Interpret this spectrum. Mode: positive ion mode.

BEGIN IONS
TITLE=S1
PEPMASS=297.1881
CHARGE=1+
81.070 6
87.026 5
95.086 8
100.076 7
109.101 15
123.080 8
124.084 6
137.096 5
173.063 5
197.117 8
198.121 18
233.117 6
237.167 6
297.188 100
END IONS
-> Best ion formula, uncertain: C16H26NO4+. The selected precursor is its M+1 isotope peak. Retention time: 5.3 min.

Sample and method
Source given for the study: environmental samples
Acquired on: Q Exactive
Sample metadata: method: C18 reverse phase, Q Exactive, positive ESI; material: dissolved organic matter from seawater (PPL extract); extract: solid phase extraction (PPL), methanol
Data set: Lab ETNP 2017 and 2018
Keywords: DOM, marine metabolomes
